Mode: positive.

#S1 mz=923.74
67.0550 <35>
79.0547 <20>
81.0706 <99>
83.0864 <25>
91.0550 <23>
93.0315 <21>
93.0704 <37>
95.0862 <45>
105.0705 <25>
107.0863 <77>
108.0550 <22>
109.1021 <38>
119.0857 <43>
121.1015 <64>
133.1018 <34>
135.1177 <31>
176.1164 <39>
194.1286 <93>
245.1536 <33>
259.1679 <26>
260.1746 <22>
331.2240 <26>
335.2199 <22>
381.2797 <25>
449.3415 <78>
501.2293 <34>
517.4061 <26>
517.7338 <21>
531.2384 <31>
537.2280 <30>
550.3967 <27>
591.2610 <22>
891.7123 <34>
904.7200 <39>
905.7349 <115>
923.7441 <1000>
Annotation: By mass alone: 119.0857 C9H11+, 105.0705 C8H9+, 95.0862 C7H11+, 93.0704 C7H9+, 79.0547 C6H7+. Retention 10.2 min.

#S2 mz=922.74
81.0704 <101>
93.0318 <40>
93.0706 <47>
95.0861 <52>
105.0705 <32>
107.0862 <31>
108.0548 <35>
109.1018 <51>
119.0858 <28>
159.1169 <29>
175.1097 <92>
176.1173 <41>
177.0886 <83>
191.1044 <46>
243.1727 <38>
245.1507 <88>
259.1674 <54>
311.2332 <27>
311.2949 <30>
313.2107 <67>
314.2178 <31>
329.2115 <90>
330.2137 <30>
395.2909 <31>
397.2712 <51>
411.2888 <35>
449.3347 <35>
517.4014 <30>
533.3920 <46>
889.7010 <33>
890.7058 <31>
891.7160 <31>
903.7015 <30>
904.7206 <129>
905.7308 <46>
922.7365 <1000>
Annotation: By mass alone: 159.1169 C12H15+, 119.0858 C9H11+, 109.1018 C8H13+, 95.0861 C7H11+, 81.0704 C6H9+. Retention 10.2 min.

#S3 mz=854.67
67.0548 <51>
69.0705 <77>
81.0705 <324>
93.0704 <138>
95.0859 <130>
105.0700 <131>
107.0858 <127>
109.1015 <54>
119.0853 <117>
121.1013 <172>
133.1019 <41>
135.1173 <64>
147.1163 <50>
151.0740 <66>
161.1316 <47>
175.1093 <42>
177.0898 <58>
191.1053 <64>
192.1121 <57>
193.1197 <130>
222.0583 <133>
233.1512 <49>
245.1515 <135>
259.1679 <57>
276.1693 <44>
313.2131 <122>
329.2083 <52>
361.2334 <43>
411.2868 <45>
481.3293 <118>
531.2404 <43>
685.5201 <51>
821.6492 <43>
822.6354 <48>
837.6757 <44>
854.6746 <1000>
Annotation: By mass alone: 119.0853 C9H11+, 109.1015 C8H13+, 107.0858 C8H11+, 105.0700 C8H9+, 95.0859 C7H11+, 93.0704 C7H9+, 69.0705 C5H9+, 67.0548 C5H7+. Retention 10.2 min.

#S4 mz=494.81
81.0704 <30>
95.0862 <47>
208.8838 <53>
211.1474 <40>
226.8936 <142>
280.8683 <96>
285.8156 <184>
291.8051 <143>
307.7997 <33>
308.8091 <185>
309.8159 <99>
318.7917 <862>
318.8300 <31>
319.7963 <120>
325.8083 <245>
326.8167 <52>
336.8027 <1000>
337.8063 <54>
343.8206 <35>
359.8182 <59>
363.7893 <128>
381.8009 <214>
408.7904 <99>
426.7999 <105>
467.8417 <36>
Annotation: Reads as inorganic or metal-containing ion. Confidence 0.80. Retention 10.2 min.

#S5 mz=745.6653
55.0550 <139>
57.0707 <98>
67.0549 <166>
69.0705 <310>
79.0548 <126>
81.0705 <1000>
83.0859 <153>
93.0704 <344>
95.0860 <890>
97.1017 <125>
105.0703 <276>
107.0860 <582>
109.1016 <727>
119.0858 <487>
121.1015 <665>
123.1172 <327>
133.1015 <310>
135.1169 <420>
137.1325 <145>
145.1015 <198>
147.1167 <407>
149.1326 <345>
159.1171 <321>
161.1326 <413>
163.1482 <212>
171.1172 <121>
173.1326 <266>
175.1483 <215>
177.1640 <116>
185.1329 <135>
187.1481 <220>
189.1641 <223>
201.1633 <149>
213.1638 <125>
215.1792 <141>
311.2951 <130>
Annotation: By mass alone: 173.1326 C13H17+, 171.1172 C13H15+, 163.1482 C12H19+, 161.1326 C12H17+, 159.1171 C12H15+, 149.1326 C11H17+, 147.1167 C11H15+, 145.1015 C11H13+, 137.1325 C10H17+, 123.1172 C9H15+, 119.0858 C9H11+, 109.1016 C8H13+, 107.0860 C8H11+, 105.0703 C8H9+, 97.1017 C7H13+, 95.0860 C7H11+, 93.0704 C7H9+, 83.0859 C6H11+, 81.0705 C6H9+, 79.0548 C6H7+. Retention 10.2 min.

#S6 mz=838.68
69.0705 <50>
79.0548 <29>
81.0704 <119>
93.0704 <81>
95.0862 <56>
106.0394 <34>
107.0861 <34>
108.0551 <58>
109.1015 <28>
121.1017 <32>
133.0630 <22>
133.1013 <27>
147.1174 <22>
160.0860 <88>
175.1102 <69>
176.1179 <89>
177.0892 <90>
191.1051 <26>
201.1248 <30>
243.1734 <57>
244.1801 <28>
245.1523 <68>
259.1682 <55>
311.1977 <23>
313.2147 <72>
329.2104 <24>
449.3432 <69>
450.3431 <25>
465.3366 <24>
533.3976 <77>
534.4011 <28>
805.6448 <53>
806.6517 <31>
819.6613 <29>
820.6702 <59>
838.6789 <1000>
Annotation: By mass alone: 147.1174 C11H15+, 109.1015 C8H13+, 107.0861 C8H11+, 93.0704 C7H9+, 81.0704 C6H9+, 79.0548 C6H7+, 69.0705 C5H9+. Retention 10.3 min.

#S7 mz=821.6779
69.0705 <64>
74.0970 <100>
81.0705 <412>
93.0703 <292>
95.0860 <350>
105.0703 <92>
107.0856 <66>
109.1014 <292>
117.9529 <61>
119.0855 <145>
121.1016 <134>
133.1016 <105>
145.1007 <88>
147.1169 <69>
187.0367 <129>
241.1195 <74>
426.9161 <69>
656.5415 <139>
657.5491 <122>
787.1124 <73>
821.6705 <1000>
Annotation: By mass alone: 147.1169 C11H15+, 119.0855 C9H11+, 109.1014 C8H13+, 107.0856 C8H11+, 105.0703 C8H9+, 95.0860 C7H11+, 93.0703 C7H9+, 81.0705 C6H9+, 69.0705 C5H9+. Retention 10.2 min.

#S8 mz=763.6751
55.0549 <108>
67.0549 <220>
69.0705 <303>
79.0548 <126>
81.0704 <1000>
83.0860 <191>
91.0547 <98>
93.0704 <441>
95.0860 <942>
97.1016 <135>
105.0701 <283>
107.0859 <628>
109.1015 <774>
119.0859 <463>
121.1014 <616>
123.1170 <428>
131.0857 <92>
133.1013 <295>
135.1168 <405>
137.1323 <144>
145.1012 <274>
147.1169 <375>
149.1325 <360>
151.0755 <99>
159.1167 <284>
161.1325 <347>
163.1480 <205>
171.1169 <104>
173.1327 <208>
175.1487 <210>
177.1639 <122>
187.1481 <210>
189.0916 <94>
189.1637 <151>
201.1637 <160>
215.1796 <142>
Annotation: By mass alone: 173.1327 C13H17+, 171.1169 C13H15+, 163.1480 C12H19+, 161.1325 C12H17+, 159.1167 C12H15+, 151.0755 C9H11O2+, 149.1325 C11H17+, 147.1169 C11H15+, 145.1012 C11H13+, 137.1323 C10H17+, 131.0857 C10H11+, 123.1170 C9H15+, 119.0859 C9H11+, 109.1015 C8H13+, 107.0859 C8H11+, 105.0701 C8H9+, 97.1016 C7H13+, 95.0860 C7H11+, 93.0704 C7H9+, 91.0547 C7H7+, 83.0860 C6H11+, 81.0704 C6H9+, 79.0548 C6H7+. Retention 10.2 min.

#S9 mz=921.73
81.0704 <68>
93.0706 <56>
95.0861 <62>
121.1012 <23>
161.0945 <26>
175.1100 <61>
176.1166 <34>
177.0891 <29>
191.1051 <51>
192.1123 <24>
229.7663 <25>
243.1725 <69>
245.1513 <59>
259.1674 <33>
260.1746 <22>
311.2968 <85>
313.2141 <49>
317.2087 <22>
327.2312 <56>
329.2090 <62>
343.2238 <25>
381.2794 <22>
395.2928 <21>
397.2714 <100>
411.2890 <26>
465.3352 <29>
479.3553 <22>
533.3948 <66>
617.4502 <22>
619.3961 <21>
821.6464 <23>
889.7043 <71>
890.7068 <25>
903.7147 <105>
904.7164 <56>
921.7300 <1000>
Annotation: By mass alone: 95.0861 C7H11+, 81.0704 C6H9+. Retention 10.3 min.

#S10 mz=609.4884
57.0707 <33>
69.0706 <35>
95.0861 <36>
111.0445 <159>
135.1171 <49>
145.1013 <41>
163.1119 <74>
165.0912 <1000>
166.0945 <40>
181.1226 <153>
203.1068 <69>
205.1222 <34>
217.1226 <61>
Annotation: By mass alone: 165.0912 C10H13O2+, 163.1119 C11H15O+, 111.0445 C6H7O2+. Retention 10.2 min.

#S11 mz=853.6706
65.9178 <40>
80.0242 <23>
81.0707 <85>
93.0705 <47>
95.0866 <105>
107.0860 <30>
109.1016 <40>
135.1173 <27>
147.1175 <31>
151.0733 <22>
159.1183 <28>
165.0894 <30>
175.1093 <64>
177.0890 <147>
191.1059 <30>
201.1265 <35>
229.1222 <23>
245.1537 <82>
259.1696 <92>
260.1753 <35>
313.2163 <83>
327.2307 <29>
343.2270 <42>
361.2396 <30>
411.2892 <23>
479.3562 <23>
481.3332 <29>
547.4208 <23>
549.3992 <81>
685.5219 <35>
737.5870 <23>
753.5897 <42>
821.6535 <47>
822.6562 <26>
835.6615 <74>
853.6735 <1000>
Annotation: By mass alone: 147.1175 C11H15+, 109.1016 C8H13+, 107.0860 C8H11+, 80.0242 C3H2N3+. Retention 10.2 min.

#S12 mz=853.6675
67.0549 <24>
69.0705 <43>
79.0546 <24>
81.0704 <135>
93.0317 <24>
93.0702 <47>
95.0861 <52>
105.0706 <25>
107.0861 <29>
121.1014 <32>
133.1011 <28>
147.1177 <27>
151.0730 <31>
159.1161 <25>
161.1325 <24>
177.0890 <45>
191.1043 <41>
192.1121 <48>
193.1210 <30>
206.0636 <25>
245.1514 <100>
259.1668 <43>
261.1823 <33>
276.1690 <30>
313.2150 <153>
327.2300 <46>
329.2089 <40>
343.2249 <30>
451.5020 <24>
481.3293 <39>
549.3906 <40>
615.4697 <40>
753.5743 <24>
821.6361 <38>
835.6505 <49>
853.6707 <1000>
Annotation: By mass alone: 161.1325 C12H17+, 107.0861 C8H11+, 95.0861 C7H11+, 93.0702 C7H9+, 81.0704 C6H9+, 79.0546 C6H7+. Retention 10.2 min.

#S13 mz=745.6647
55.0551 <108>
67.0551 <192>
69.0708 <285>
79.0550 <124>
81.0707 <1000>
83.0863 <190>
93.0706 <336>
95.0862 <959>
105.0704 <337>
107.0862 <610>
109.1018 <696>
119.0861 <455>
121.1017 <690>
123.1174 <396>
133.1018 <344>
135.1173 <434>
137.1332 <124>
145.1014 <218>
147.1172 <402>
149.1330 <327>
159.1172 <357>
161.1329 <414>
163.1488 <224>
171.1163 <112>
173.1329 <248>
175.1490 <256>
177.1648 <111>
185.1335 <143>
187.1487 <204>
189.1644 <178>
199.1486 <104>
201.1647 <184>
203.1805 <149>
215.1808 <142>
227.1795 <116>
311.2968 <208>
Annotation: By mass alone: 173.1329 C13H17+, 163.1488 C12H19+, 161.1329 C12H17+, 159.1172 C12H15+, 149.1330 C11H17+, 147.1172 C11H15+, 145.1014 C11H13+, 123.1174 C9H15+, 119.0861 C9H11+, 109.1018 C8H13+, 105.0704 C8H9+. Retention 10.2 min.

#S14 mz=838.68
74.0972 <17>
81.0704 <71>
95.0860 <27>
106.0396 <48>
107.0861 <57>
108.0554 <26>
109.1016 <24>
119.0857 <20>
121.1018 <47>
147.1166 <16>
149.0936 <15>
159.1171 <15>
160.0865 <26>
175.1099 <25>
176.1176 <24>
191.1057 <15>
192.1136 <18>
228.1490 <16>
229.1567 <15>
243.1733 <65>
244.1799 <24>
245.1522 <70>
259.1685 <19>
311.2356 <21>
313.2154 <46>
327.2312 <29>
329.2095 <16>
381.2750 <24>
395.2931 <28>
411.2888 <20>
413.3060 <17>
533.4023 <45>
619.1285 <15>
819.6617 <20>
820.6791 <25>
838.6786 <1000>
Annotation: By mass alone: 159.1171 C12H15+, 147.1166 C11H15+, 119.0857 C9H11+, 109.1016 C8H13+, 108.0554 C5H6N3+, 107.0861 C8H11+, 106.0396 C5H4N3+, 95.0860 C7H11+, 81.0704 C6H9+. Retention 10.2 min.

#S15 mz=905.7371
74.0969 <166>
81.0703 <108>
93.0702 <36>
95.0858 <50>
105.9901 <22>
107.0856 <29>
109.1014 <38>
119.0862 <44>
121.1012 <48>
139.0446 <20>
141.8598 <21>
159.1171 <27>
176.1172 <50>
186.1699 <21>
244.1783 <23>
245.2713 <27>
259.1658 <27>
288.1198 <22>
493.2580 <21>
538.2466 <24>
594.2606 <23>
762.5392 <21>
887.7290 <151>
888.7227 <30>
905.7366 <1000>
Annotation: By mass alone: 159.1171 C12H15+, 109.1014 C8H13+, 107.0856 C8H11+, 95.0858 C7H11+, 93.0702 C7H9+, 81.0703 C6H9+, 74.0969 C4H12N+. Retention 10.2 min.

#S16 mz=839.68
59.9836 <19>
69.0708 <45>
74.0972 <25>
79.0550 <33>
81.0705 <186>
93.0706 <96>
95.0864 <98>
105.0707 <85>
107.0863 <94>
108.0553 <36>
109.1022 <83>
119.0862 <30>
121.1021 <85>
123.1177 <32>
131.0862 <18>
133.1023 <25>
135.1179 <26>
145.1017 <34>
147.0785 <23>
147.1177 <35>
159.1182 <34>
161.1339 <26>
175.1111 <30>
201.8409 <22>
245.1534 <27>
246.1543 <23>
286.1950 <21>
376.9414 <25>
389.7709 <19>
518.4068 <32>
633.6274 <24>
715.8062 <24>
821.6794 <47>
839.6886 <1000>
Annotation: By mass alone: 145.1017 C11H13+, 108.0553 C5H6N3+. Retention 10.2 min.

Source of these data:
Source: Euphorbiaceae
Mass spectrometer: Q-Exactive Plus
Preparation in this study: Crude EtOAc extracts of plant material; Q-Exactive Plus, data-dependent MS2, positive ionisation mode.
Setting: New Caledonia
Extract: ethyl acetate
Method: Q-Exactive Plus, ddMS2, positive mode
Material: plant crude extract
Study: New Caledonian Euphorbiaceae part1
MassIVE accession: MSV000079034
